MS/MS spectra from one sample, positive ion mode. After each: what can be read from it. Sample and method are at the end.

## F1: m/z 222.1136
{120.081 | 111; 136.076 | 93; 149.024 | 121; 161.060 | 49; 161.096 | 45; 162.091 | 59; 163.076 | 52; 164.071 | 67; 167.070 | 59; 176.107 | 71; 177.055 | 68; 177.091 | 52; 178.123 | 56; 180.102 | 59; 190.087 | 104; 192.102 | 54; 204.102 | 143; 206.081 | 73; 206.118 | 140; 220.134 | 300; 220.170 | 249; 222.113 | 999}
Likely formula C12H15NO3 ([M+H]+, ion C12H16NO3+). (p = 0.84). Elutes at 3.5 min.
Fragment ions: 222.113 C12H16NO3+ (precursor); 206.081 C11H12NO3+; 204.102 C12H14NO2+; 192.102 C11H14NO2+; 190.087 C11H12NO2+; 180.102 C10H14NO2+; 178.123 C11H16NO+; 177.091 C11H13O2+; 177.055 C10H9O3+; 176.107 C11H14NO+; 167.070 C9H11O3+; 164.071 C9H10NO2+; 163.076 C10H11O2+; 162.091 C10H12NO+; 161.096 C11H13O+; 161.060 C10H9O2+; 149.024 C8H5O3+; 136.076 C8H10NO+; 120.081 C8H10N+

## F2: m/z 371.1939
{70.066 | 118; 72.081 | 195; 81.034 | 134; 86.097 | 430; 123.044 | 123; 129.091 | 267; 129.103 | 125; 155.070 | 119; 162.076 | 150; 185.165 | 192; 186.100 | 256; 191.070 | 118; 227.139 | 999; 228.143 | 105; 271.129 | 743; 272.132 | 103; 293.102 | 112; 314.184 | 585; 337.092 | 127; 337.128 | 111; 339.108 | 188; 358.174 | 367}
Fragments with one fitting formula: 86.097 C5H12N+, 81.034 C5H5O+, 72.081 C4H10N+, 70.066 C4H8N+. Commonly read as 86.097 (leucine or isoleucine immonium), though other structures fit. Elutes at 3.5 min.

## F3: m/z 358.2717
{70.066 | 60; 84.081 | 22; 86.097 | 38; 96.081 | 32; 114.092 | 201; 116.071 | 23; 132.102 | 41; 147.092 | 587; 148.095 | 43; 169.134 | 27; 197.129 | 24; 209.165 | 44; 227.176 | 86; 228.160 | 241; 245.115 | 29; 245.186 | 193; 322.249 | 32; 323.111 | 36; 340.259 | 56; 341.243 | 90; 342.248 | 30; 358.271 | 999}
Tentatively 6-[6-(6-aminohexanoylamino)hexanoylamino]hexanoic acid, NCCCCCC(=O)NCCCCCC(=O)NCCCCCC(=O)O or a related isomer (C18H35N3O4, [M+H]+). (p = 0.51). Elutes at 3.5 min.
Fragment ions: 358.271 C18H36N3O4+ (precursor); 341.243 C18H33N2O4+; 340.259 C18H34N3O3+; 322.249 C18H32N3O2+; 245.186 C12H25N2O3+; 228.160 C12H22NO3+; 227.176 C12H23N2O2+; 209.165 C12H21N2O+; 197.129 C10H17N2O2+; 169.134 C9H17N2O+; 147.092 C9H11N2+; 132.102 C6H14NO2+; 114.092 C6H12NO+; 96.081 C6H10N+; 86.097 C5H12N+; 70.066 C4H8N+
Chance of each structure for C18H35N3O4 [M+H]+: 6-[6-(6-aminohexanoylamino)hexanoylamino]hexanoic acid, NCCCCCC(=O)NCCCCCC(=O)NCCCCCC(=O)O: 0.29; something else: 0.71

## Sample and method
Listed for the study as a whole: Synechococcus, environmental samples
Acquired on: Q Exactive HF-X
Preparation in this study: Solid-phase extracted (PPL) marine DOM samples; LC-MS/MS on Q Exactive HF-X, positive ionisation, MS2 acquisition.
Method: positive mode, MS2, Q Exactive HF-X
Dataset: DOM Interlab-LCMS 2021 - lab 18
